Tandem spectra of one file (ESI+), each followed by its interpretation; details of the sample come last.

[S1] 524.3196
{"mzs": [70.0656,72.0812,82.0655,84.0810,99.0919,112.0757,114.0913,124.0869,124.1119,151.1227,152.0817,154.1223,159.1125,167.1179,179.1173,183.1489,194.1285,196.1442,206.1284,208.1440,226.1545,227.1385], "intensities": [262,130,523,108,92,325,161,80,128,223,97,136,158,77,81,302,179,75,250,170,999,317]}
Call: Low-mass fragments fit 152.0817 C7H10N3O+, 151.1227 C9H15N2+, 124.1119 C8H14N+, 124.0869 C6H10N3+, 99.0919 C5H11N2+, 84.0810 C5H10N+, 82.0655 C5H8N+, 72.0812 C4H10N+, 70.0656 C4H8N+. Commonly read as 70.0656 (proline immonium), though other structures fit. No confident formula. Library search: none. Observed at 3.9 min.

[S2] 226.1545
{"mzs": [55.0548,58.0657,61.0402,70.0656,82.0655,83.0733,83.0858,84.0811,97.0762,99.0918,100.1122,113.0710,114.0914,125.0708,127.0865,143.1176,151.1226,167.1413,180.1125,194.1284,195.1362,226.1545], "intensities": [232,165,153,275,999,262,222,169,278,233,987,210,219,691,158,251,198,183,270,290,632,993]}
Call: Low-mass fragments fit 151.1226 C9H15N2+, 114.0914 C6H12NO+, 113.0710 C5H9N2O+, 100.1122 C6H14N+, 99.0918 C5H11N2+, 97.0762 C5H9N2+, 84.0811 C5H10N+, 83.0858 C6H11+, 82.0655 C5H8N+, 70.0656 C4H8N+, 58.0657 C3H8N+, 55.0548 C4H7+. Commonly read as 84.0811 (lysine or pipecolate immonium), 70.0656 (proline immonium), though other structures fit. No confident formula. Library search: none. Observed at 4.0 min.

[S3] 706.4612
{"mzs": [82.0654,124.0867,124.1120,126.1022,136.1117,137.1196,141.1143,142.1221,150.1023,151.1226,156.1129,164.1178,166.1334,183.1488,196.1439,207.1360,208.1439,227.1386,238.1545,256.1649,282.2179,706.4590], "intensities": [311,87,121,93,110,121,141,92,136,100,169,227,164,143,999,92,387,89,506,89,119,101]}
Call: Low-mass fragments fit 166.1334 C9H16N3+, 164.1178 C9H14N3+, 156.1129 C7H14N3O+, 151.1226 C9H15N2+, 150.1023 C8H12N3+, 136.1117 C9H14N+, 126.1022 C6H12N3+, 124.1120 C8H14N+, 124.0867 C6H10N3+, 82.0654 C5H8N+. No confident formula. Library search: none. Observed at 4.0 min.

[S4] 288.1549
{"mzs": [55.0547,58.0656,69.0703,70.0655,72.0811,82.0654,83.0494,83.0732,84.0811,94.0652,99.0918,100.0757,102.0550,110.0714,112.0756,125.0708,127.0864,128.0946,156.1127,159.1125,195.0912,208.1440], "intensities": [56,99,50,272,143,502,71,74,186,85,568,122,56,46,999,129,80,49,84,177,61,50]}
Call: Low-mass fragments fit 156.1127 C7H14N3O+, 102.0550 C4H8NO2+, 100.0757 C5H10NO+, 99.0918 C5H11N2+, 94.0652 C6H8N+, 84.0811 C5H10N+, 83.0494 C5H7O+, 82.0654 C5H8N+, 72.0811 C4H10N+, 70.0655 C4H8N+, 58.0656 C3H8N+, 55.0547 C4H7+. Commonly read as 84.0811 (lysine or pipecolate immonium), 70.0655 (proline immonium), though other structures fit. No confident formula. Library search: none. Observed at 4.0 min.

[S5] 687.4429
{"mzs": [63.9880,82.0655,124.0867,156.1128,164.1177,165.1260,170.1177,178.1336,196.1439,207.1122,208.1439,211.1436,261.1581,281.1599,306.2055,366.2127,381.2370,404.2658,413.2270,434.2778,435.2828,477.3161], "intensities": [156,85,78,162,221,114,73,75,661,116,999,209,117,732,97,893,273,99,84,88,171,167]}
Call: Low-mass fragments fit 164.1177 C9H14N3+, 156.1128 C7H14N3O+, 124.0867 C6H10N3+, 82.0655 C5H8N+. No confident formula. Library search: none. Observed at 4.0 min.

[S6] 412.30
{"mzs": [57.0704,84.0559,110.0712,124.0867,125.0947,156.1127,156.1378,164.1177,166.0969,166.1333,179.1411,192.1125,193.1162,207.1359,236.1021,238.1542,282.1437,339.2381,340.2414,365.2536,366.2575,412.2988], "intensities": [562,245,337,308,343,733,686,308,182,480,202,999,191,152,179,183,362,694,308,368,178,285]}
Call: Low-mass fragments fit 166.1333 C9H16N3+, 166.0969 C8H12N3O+, 164.1177 C9H14N3+, 156.1127 C7H14N3O+, 124.0867 C6H10N3+, 110.0712 C5H8N3+, 84.0559 C3H6N3+, 57.0704 C4H9+. Commonly read as 110.0712 (histidine immonium), though other structures fit. No confident formula. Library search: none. Observed at 4.0 min.

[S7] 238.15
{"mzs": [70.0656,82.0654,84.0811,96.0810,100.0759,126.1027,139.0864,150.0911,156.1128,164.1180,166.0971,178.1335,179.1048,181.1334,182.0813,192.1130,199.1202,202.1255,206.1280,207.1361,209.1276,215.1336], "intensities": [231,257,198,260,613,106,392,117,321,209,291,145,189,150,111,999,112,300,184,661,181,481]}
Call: No confident formula. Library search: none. Observed at 4.0 min.

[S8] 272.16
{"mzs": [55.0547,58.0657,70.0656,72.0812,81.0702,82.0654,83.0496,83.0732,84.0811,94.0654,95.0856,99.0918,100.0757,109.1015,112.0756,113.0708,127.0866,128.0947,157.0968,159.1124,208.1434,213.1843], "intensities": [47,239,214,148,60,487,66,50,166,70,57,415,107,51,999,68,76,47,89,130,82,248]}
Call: Low-mass fragments fit 113.0708 C5H9N2O+, 109.1015 C8H13+, 100.0757 C5H10NO+, 99.0918 C5H11N2+, 95.0856 C7H11+, 94.0654 C6H8N+, 84.0811 C5H10N+, 83.0496 C5H7O+, 82.0654 C5H8N+, 81.0702 C6H9+, 72.0812 C4H10N+, 70.0656 C4H8N+, 58.0657 C3H8N+. Commonly read as 84.0811 (lysine or pipecolate immonium), 70.0656 (proline immonium), though other structures fit. No confident formula. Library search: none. Observed at 4.0 min.

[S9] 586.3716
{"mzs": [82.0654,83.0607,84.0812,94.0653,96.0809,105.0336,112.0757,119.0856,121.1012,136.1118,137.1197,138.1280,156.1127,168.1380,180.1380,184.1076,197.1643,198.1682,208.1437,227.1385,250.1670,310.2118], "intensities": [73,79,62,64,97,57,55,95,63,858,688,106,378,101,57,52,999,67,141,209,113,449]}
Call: Low-mass fragments fit 156.1127 C7H14N3O+, 138.1280 C9H16N+, 136.1118 C9H14N+, 121.1012 C9H13+, 119.0856 C9H11+, 96.0809 C6H10N+, 94.0653 C6H8N+, 84.0812 C5H10N+, 83.0607 C4H7N2+, 82.0654 C5H8N+. No confident formula. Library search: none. Observed at 4.0 min.

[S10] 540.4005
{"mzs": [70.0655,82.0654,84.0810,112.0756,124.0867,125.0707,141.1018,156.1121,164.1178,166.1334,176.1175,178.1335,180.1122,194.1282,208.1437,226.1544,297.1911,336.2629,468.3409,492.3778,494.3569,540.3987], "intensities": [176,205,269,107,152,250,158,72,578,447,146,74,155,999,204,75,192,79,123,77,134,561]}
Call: Low-mass fragments fit 166.1334 C9H16N3+, 164.1178 C9H14N3+, 124.0867 C6H10N3+, 84.0810 C5H10N+, 82.0654 C5H8N+, 70.0655 C4H8N+. Commonly read as 84.0810 (lysine or pipecolate immonium), 70.0655 (proline immonium), though other structures fit. No confident formula. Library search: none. Observed at 4.0 min.

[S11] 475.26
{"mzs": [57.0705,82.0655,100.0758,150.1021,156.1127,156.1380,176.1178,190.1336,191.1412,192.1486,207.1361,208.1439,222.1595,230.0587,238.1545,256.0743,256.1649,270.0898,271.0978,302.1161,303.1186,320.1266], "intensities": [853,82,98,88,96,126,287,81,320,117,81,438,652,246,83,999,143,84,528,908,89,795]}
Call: Low-mass fragments fit 156.1127 C7H14N3O+, 150.1021 C8H12N3+, 100.0758 C5H10NO+, 82.0655 C5H8N+, 57.0705 C4H9+. No confident formula. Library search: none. Observed at 4.0 min.

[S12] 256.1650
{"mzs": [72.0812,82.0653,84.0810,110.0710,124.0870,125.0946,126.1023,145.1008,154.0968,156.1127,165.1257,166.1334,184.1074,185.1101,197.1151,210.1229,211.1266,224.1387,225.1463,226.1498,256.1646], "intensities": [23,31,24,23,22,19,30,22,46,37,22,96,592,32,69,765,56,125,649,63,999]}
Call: Low-mass fragments fit 166.1334 C9H16N3+. No confident formula. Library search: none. Observed at 4.0 min.

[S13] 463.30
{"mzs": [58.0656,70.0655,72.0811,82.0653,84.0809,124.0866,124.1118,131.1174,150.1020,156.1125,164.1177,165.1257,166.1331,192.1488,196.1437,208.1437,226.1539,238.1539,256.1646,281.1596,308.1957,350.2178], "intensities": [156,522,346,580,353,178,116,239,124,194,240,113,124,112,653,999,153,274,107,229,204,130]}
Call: Low-mass fragments fit 124.1118 C8H14N+, 124.0866 C6H10N3+, 84.0809 C5H10N+, 82.0653 C5H8N+, 72.0811 C4H10N+, 70.0655 C4H8N+, 58.0656 C3H8N+. Commonly read as 84.0809 (lysine or pipecolate immonium), 70.0655 (proline immonium), though other structures fit. No confident formula. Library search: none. Observed at 4.0 min.

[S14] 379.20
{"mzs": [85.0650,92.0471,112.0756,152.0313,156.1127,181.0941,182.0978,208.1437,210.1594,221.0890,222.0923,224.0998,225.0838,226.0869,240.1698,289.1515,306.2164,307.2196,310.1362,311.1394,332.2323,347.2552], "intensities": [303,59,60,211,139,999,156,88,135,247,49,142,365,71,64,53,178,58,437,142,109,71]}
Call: Low-mass fragments fit 156.1127 C7H14N3O+, 85.0650 C5H9O+. No confident formula. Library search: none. Observed at 3.9 min.

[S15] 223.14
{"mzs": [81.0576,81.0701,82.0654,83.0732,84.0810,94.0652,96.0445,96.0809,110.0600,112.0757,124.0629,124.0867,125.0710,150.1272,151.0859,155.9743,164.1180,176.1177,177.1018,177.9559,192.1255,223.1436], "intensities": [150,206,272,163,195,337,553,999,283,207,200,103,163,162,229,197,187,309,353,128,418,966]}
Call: Low-mass fragments fit 150.1272 C10H16N+, 96.0809 C6H10N+, 84.0810 C5H10N+, 82.0654 C5H8N+, 81.0701 C6H9+. Commonly read as 84.0810 (lysine or pipecolate immonium), though other structures fit. No confident formula. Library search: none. Observed at 4.0 min.

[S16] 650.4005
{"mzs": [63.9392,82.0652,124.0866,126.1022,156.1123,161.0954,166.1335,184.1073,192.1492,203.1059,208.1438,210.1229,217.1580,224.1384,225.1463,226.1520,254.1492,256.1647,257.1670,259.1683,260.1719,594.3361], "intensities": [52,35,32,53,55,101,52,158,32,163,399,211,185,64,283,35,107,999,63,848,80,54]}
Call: Low-mass fragments fit 166.1335 C9H16N3+, 126.1022 C6H12N3+. No confident formula. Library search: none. Observed at 4.0 min.

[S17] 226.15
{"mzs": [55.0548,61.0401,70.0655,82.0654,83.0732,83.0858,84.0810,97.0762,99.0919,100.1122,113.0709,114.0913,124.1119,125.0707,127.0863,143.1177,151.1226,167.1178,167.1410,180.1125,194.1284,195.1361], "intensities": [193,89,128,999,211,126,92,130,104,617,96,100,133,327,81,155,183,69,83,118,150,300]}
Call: Low-mass fragments fit 151.1226 C9H15N2+. No confident formula. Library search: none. Observed at 4.0 min.

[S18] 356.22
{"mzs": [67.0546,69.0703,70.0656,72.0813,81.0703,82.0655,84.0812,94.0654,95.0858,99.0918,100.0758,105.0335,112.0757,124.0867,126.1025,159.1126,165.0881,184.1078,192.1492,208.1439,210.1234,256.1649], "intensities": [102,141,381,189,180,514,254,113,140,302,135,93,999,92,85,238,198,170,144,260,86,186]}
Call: Low-mass fragments fit 126.1025 C6H12N3+, 124.0867 C6H10N3+, 112.0757 C6H10NO+, 100.0758 C5H10NO+, 99.0918 C5H11N2+, 95.0858 C7H11+, 94.0654 C6H8N+, 84.0812 C5H10N+, 82.0655 C5H8N+, 81.0703 C6H9+, 72.0813 C4H10N+, 70.0656 C4H8N+, 69.0703 C5H9+, 67.0546 C5H7+. Commonly read as 84.0812 (lysine or pipecolate immonium), 70.0656 (proline immonium), though other structures fit. No confident formula. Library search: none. Observed at 4.0 min.

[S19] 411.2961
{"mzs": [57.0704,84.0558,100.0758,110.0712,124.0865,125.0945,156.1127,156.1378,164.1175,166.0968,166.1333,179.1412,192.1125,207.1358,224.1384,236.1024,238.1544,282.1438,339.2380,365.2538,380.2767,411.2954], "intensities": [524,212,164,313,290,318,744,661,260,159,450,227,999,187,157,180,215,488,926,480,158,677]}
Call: Low-mass fragments fit 156.1127 C7H14N3O+, 124.0865 C6H10N3+, 110.0712 C5H8N3+, 100.0758 C5H10NO+, 84.0558 C3H6N3+, 57.0704 C4H9+. Commonly read as 110.0712 (histidine immonium), though other structures fit. No confident formula. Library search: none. Observed at 4.0 min.

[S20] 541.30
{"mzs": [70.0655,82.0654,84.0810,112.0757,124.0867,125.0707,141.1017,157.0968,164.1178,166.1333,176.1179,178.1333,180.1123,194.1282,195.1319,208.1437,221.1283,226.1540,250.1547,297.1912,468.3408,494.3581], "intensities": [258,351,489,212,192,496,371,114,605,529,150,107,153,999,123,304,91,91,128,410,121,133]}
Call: Low-mass fragments fit 166.1333 C9H16N3+, 164.1178 C9H14N3+, 124.0867 C6H10N3+, 84.0810 C5H10N+, 82.0654 C5H8N+, 70.0655 C4H8N+. Commonly read as 84.0810 (lysine or pipecolate immonium), 70.0655 (proline immonium), though other structures fit. No confident formula. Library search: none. Observed at 4.0 min.

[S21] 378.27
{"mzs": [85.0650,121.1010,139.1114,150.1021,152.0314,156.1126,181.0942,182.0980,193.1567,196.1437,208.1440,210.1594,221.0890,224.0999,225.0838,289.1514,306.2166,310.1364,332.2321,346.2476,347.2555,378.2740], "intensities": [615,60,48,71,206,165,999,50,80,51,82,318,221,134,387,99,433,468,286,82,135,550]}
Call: Low-mass fragments fit 156.1126 C7H14N3O+, 150.1021 C8H12N3+, 121.1010 C9H13+, 85.0650 C5H9O+. No confident formula. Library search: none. Observed at 4.0 min.

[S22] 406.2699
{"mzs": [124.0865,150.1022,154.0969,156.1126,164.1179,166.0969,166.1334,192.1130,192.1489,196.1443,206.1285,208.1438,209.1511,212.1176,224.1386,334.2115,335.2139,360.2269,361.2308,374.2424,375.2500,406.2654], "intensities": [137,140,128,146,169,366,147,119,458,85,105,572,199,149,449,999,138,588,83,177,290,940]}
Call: Low-mass fragments fit 166.1334 C9H16N3+, 164.1179 C9H14N3+, 156.1126 C7H14N3O+, 150.1022 C8H12N3+, 124.0865 C6H10N3+. No confident formula. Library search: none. Observed at 4.0 min.

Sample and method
Sample origin: Euphorbiaceae
Instrument: Q-Exactive Plus
Study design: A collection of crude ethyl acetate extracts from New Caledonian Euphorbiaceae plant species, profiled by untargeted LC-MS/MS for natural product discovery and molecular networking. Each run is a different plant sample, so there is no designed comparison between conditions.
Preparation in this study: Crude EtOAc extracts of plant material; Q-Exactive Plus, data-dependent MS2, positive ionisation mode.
Extract: ethyl acetate
Material: plant crude extract
Setting: New Caledonia
Method: Q-Exactive Plus, ddMS2, positive mode
Study: New Caledonian Euphorbiaceae part1
Tags: euphorbiaceae, new-caledonia
